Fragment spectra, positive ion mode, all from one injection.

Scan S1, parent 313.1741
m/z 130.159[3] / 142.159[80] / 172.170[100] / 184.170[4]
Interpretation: Fragments with one fitting formula: 172.170 C10H22NO+, 142.159 C9H20N+. tR 9.0 min.

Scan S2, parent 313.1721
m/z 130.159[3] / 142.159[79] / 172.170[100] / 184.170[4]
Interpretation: Fragments with one fitting formula: 172.170 C10H22NO+, 142.159 C9H20N+. tR 9.1 min.

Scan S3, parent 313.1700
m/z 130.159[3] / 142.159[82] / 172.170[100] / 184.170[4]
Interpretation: Fragments with one fitting formula: 172.170 C10H22NO+, 142.159 C9H20N+. tR 9.0 min.

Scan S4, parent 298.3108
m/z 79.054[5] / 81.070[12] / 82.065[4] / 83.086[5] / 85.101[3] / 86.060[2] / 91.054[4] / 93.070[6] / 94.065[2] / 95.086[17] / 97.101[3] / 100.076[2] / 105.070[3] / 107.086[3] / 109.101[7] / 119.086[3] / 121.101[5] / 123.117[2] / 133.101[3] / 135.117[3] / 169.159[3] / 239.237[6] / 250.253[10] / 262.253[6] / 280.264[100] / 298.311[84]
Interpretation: Best ion formula, uncertain: C19H40NO+. tR 9.2 min.

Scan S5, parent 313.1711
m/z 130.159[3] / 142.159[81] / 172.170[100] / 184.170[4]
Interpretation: Candidate ion formulas, none certain: C19H22FN2O+ (87% of fragment height). Fragments with one fitting formula: 172.170 C10H22NO+, 142.159 C9H20N+. tR 9.0 min.

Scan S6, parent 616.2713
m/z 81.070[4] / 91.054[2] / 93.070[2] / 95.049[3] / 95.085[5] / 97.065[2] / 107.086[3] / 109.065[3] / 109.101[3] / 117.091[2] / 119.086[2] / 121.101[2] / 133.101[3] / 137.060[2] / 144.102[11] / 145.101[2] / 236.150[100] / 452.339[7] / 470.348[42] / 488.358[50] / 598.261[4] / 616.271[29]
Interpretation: Fragments with one fitting formula: 144.102 C7H14NO2+, 95.085 C7H11+. tR 9.3 min.

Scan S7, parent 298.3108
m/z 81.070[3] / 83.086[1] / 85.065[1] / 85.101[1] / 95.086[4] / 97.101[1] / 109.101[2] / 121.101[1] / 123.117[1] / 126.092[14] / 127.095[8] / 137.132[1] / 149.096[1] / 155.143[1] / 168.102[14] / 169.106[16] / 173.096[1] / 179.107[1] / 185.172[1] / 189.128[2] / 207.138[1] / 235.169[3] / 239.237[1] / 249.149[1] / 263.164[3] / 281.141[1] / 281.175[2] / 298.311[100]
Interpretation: Fragments with one fitting formula: 155.143 C10H19O+, 97.101 C7H13+, 95.086 C7H11+, 85.101 C6H13+, 85.065 C5H9O+, 83.086 C6H11+, 81.070 C6H9+. tR 9.0 min.

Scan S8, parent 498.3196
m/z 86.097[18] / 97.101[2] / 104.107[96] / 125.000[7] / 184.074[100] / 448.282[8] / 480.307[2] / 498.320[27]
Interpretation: Tentatively the lipid LPC 15:0;O (C23H48NO8P, [M+H]+). tR 9.3 min.
Fragment ions: 86.097 C5H12N+; 104.107 C5H14NO+; 125.000 C2H6O4P+; 184.074 C5H15NO4P+; 448.282 C22H43NO6P+ loss of CH6O2; 498.320 C23H49NO8P+ precursor

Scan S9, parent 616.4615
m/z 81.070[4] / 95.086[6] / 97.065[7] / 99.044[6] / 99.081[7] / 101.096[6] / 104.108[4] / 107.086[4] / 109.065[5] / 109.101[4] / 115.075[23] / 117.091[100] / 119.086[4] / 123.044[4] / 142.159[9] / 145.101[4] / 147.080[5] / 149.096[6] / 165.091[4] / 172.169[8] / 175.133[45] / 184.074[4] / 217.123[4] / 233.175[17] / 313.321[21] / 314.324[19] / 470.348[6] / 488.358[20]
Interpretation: Likely PPG (10), CC(O)COC(C)COC(C)COC(C)COC(C)COC(C)COC(C)COC(C)COC(C)COC(C)CO or a close isomer (C30H62O11, [M+NH4]+). tR 9.0 min.
Fragment ions: 95.086 C7H11+; 97.065 C6H9O+; 99.044 C5H7O2+; 99.081 C6H11O+; 101.096 C6H13O+; 109.065 C7H9O+; 115.075 C6H11O2+; 117.091 C6H13O2+; 145.101 C11H13+; 147.080 C10H11O+; 149.096 C10H13O+; 172.169 C10H22NO+; 175.133 C9H19O3+; 217.123 C14H17O2+; 233.175 C12H25O4+
Possible structures for C30H62O11 [M+NH4]+ (probability): PPG (10), CC(O)COC(C)COC(C)COC(C)COC(C)COC(C)COC(C)COC(C)COC(C)COC(C)CO, p=21%; not listed, p=79%

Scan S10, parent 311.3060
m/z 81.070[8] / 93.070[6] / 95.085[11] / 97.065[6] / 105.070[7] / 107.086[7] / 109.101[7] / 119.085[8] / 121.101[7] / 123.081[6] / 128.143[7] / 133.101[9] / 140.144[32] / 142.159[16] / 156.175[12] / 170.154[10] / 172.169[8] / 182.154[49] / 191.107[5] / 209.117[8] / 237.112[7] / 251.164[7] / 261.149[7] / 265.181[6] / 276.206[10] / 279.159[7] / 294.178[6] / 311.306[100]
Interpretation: Ion C19H39N2O+, likely [M+H]+ of C19H38N2O; structure open. A better scan would help confirm this. tR 9.1 min.
Fragment ions: 81.070 C6H9+; 93.070 C7H9+; 95.085 C7H11+; 97.065 C6H9O+; 105.070 C8H9+; 107.086 C8H11+; 109.101 C8H13+; 119.085 C9H11+ loss of C10H28N2O; 121.101 C9H13+ loss of C10H26N2O; 123.081 C8H11O+ loss of C11H28N2; 128.143 C8H18N+ loss of C11H21NO; 133.101 C10H13+ loss of C9H26N2O; 140.144 C9H18N+ loss of C10H21NO; 142.159 C9H20N+ loss of C10H19NO; 156.175 C10H22N+ loss of C9H17NO; 170.154 C10H20NO+ loss of C9H19N; 172.169 C10H22NO+ loss of C9H17N; 182.154 C11H20NO+ loss of C8H19N; 311.306 C19H39N2O+ precursor

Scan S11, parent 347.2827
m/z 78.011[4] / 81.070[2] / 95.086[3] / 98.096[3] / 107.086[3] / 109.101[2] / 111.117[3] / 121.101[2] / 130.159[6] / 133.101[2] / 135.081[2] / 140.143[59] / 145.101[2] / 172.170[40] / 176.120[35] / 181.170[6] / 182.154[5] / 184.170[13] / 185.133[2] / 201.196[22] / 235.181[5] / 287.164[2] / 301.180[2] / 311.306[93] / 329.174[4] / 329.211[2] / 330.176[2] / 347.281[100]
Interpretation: Precursor loses HCl to 311.306. Fragments with one fitting formula: 172.170 C10H22NO+, 140.143 C9H18N+, 130.159 C8H20N+. tR 9.3 min.

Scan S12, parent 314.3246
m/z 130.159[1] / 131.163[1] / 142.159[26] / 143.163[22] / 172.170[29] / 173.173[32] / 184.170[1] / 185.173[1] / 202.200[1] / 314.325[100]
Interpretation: Ion C19H41N2O+, likely [M+H]+ of C19H40N2O; structure open. What was isolated is the M+1 isotope of that ion. tR 9.0 min.

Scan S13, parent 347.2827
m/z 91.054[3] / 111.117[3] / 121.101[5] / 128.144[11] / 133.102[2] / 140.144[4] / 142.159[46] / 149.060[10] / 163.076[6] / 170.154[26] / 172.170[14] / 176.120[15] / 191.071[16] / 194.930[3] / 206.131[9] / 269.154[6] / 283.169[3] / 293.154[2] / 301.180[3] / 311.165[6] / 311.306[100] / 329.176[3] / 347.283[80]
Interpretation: Precursor loses HCl to 311.306. Fragments with one fitting formula: 172.170 C10H22NO+, 170.154 C10H20NO+, 142.159 C9H20N+, 128.144 C8H18N+. tR 8.9 min.

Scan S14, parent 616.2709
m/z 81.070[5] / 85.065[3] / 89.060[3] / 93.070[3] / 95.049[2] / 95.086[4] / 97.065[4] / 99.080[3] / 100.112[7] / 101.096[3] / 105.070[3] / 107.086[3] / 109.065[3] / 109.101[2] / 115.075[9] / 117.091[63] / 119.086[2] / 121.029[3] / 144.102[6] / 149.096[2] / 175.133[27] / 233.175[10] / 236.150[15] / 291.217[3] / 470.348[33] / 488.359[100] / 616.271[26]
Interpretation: Fragments with one fitting formula: 144.102 C7H14NO2+, 117.091 C6H13O2+, 115.075 C6H11O2+, 100.112 C6H14N+. tR 8.9 min.

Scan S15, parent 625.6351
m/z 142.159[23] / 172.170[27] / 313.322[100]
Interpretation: Best ion formula, uncertain: C38H81N4O2+. tR 9.0 min.
Fragment ions: 142.159 C9H20N+; 172.170 C10H22NO+; 313.322 C19H41N2O+

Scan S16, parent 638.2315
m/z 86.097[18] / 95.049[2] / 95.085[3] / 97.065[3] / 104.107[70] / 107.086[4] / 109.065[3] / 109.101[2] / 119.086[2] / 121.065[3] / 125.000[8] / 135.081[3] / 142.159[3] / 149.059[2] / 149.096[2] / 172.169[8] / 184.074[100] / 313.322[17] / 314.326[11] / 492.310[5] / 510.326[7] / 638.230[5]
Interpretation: Fragments with one fitting formula: 172.169 C10H22NO+, 104.107 C5H14NO+, 86.097 C5H12N+. Often a marker: 104.107 (choline); isomers are possible. tR 9.0 min.

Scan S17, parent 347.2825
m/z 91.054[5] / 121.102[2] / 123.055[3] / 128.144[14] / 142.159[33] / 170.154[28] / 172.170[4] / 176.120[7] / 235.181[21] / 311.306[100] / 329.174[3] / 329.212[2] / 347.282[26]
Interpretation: Precursor loses HCl to 311.306. Fragments with one fitting formula: 170.154 C10H20NO+, 142.159 C9H20N+, 128.144 C8H18N+. tR 9.2 min.

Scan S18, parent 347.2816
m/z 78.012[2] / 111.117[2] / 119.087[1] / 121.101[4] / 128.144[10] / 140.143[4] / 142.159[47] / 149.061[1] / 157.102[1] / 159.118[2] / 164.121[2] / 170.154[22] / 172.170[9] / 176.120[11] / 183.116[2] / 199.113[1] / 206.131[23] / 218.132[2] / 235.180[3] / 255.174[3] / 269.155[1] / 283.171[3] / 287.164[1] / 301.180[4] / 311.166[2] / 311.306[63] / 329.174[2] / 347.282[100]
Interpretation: Precursor loses HCl to 311.306. Fragments with one fitting formula: 172.170 C10H22NO+, 170.154 C10H20NO+, 142.159 C9H20N+, 140.143 C9H18N+, 128.144 C8H18N+, 121.101 C9H13+. tR 9.0 min.

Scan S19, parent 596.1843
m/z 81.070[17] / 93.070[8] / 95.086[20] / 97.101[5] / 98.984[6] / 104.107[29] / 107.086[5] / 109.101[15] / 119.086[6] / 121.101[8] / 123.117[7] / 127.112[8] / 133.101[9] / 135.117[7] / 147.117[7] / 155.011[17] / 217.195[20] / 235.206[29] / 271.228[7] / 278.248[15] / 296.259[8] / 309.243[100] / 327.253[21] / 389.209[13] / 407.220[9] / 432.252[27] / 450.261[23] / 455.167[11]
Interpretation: Precursor loses C2H8NO4P to 455.167. Fragments with one fitting formula: 147.117 C11H15+, 135.117 C10H15+, 133.101 C10H13+, 127.112 C8H15O+, 123.117 C9H15+, 121.101 C9H13+, 119.086 C9H11+, 109.101 C8H13+, 107.086 C8H11+, 104.107 C5H14NO+, 97.101 C7H13+, 95.086 C7H11+, 93.070 C7H9+, 81.070 C6H9+. Often a marker: 104.107 (choline); isomers are possible. tR 9.0 min.

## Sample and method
Source given for the study: Ocean Environmental Samples
Mass spectrometer: Q Exactive
Study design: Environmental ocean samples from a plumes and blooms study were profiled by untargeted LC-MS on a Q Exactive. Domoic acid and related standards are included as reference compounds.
Method: Q Exactive LC-MS
Title: 220420 PlumesBlooms EnvMetabOrbi
